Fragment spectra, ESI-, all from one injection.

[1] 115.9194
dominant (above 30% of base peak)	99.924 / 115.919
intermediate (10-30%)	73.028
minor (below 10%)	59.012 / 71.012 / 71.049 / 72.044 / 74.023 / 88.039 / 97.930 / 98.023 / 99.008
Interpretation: Formula: undetermined. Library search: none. The spectrum may be mixed. tR 11.8 min. Energy setting: 30.

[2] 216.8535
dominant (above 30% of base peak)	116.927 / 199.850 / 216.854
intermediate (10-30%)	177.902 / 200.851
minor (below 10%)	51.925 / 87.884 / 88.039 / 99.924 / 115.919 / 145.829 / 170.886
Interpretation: Reads as inorganic or metal-containing ion. Estimated probability 0.80. tR 11.8 min. Energy setting: 30.

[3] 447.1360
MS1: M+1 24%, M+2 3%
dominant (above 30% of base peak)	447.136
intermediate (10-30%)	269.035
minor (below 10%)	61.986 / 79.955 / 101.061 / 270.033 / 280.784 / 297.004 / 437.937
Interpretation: Candidate ion formulas, none certain: C14H28N2O12P- (score 0.18, explains 76%); C16H23N4O11- (score 0.18, explains 76%). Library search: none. tR 11.8 min. Energy setting: 30.

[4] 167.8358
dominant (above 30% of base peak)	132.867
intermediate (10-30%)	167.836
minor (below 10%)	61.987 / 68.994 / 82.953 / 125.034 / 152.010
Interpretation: Reads as inorganic or metal-containing ion. Estimated probability 0.80. tR 11.8 min. Energy setting: 30.

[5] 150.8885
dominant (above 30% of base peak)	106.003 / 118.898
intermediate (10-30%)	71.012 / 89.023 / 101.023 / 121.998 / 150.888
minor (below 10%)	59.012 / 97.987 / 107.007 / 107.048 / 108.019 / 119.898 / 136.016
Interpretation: Formula: undetermined. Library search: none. The spectrum may be mixed. tR 11.8 min. Energy setting: 30.

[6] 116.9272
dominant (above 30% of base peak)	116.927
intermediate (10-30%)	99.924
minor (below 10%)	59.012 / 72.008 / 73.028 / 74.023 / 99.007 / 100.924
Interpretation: Formula: undetermined. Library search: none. tR 11.8 min. Energy setting: 30.

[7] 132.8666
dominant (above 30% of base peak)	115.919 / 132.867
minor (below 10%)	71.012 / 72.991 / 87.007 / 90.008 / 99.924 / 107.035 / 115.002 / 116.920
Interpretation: Formula: undetermined. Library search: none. The spectrum may be mixed. tR 11.9 min. Energy setting: 30.

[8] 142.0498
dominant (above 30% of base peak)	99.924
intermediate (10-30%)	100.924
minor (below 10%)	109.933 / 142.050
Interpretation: Reads as inorganic or metal-containing ion. Estimated probability 0.80. The spectrum may be mixed. tR 11.9 min. Energy setting: 30.

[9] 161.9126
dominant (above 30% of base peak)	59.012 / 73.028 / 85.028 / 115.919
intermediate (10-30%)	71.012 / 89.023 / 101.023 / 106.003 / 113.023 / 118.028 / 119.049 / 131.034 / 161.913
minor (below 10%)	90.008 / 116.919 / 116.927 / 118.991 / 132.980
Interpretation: Formula: undetermined. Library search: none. The spectrum may be mixed. tR 11.9 min. Energy setting: 30.

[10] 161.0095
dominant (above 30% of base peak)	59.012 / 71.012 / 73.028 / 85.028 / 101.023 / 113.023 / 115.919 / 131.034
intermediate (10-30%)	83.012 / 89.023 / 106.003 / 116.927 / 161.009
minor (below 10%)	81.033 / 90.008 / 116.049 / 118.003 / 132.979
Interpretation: Small ions: 89.023 C3H5O3-, 73.028 C3H5O2-, 71.012 C3H3O2-, 59.012 C2H3O2-. Formula: undetermined. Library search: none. The spectrum may be mixed. tR 11.9 min. Energy setting: 30.

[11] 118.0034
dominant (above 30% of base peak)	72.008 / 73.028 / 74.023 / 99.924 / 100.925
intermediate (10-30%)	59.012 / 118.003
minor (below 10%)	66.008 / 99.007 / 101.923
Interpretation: Formula: undetermined. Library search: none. The spectrum may be mixed. tR 11.9 min. Energy setting: 30.

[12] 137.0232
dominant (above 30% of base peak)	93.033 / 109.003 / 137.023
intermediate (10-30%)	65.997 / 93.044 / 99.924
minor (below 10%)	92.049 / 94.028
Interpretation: Best ion formula, uncertain: C7H5O3-. This scan alone may not settle the call. The spectrum may be mixed. tR 11.9 min. Energy setting: 30.

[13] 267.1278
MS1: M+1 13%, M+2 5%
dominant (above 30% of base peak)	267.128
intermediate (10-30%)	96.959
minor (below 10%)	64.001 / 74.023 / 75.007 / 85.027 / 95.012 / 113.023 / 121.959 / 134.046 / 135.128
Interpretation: Small ions: 75.007 C2H3O3-, 74.023 C2H4NO2-. Candidate ion formulas, none certain: C11H23O5S- (score 0.11, explains 59%). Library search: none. tR 11.9 min. Energy setting: 30.

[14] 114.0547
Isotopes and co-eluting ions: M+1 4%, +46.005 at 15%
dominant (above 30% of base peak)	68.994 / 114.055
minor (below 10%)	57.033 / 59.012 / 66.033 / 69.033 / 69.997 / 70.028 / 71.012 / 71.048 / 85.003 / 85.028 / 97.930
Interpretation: Composition C5H8NO2-; not identified further. tR 11.9 min. Energy setting: 30.

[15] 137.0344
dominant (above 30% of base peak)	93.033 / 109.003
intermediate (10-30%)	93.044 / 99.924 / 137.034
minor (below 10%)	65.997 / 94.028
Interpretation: Neutral losses: C2H4 to 109.003. Candidate ion formulas, none certain: C6H5N2O2- (score 0.93, explains 89%). Top candidate: [M-H]- of C6H6N2O2. If C6H5N2O2-: peaks explained: 109.003 C4HN2O2-, 94.028 C5H4NO-, 93.044 C5H5N2-, 65.997 C3NO-. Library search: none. The spectrum may be mixed. tR 11.9 min. Energy setting: 30.

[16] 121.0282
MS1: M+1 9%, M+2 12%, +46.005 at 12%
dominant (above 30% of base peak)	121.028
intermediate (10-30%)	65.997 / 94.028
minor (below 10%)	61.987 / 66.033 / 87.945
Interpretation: Best ion formula, uncertain: C7H5O2-. tR 11.9 min. Energy setting: 30.

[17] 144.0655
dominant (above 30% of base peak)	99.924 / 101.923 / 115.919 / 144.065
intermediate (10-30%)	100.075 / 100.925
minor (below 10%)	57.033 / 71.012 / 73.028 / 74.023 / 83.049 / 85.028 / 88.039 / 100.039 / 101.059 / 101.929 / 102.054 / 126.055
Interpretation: Likely formula C6H11NO3 ([M-H]-, ion C6H10NO3-). Much of the strong signal is not assigned to this ion. The spectrum may be mixed. tR 11.9 min. Energy setting: 30.

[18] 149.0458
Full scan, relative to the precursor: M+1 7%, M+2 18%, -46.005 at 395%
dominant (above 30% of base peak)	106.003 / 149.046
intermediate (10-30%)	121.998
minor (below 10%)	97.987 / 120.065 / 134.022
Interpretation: Best ion formula, uncertain: C5H9O5-. This ion alone may not settle the call. Much of the strong signal is not assigned to this ion. tR 11.9 min. Energy setting: 30.

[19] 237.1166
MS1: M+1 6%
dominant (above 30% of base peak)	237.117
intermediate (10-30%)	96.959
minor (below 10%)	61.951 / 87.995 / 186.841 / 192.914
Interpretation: Candidate ion formulas, none certain: C10H21O4S- (score 0.24, explains 62%). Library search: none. tR 11.9 min. Energy setting: 30.

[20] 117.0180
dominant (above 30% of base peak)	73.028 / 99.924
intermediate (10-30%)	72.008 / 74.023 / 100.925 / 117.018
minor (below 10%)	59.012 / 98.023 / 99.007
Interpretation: Tentatively Succinic acid, O=C(O)CCC(=O)O (C4H6O4, [M-H]-). The spectrum may be mixed. tR 11.9 min. Energy setting: 30.

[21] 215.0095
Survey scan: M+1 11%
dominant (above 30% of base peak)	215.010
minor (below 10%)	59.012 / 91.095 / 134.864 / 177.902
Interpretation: Reads as inorganic or metal-containing ion. Estimated probability 0.80. tR 11.9 min. Energy setting: 30.

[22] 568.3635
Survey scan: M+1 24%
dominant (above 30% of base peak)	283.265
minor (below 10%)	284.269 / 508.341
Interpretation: Composition C27H55NO9P-; not identified further. tR 11.9 min. Energy setting: 30.

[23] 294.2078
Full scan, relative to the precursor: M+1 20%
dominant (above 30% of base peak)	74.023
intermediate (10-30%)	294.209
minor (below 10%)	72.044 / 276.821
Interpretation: Small ions: 74.023 C2H4NO2-. Candidate ion formulas, none certain: C17H28NO3- (score 0.82, explains 69%). Top candidate: [M-H]- of C17H29NO3. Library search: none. tR 12.0 min. Energy setting: 30.

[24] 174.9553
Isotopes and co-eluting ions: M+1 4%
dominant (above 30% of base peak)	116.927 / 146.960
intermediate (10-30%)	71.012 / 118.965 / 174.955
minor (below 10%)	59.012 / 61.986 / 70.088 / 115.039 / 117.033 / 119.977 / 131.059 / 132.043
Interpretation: Reads as inorganic or metal-containing ion. Estimated probability 0.80. tR 12.0 min. Energy setting: 30.

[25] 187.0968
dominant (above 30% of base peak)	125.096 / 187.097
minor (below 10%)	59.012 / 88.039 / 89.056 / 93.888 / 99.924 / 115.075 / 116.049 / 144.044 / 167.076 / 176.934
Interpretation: Tentatively Azelaic acid, O=C(O)CCCCCCCC(=O)O (C9H16O4, [M-H]-). Class: Fatty Acyls. Estimated probability 0.53. tR 12.0 min. Energy setting: 30.
Candidates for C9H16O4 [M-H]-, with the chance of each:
Azelaic acid, O=C(O)CCCCCCCC(=O)O, p=53%
3-ethylheptanedioic acid, CCC(CCCC(=O)O)CC(=O)O, p=6%
3,4-dimethylheptanedioic acid, CC(CCC(=O)O)C(C)CC(=O)O, p=5%
not listed, p=36%
Peaks:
59.012 = C2H3O2-
115.075 = C6H11O2- loss of C3H4O2
125.096 = C8H13O- loss of CH2O3
187.097 = C9H15O4- (precursor)

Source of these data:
Species: Mus musculus
Mass spectrometer: Thermo Q Exactive Orbitrap
This injection: strain: C57BL/6; time: day 21 after surgery; treatment: sham surgery; material: kidney; method: negative mode
Dataset: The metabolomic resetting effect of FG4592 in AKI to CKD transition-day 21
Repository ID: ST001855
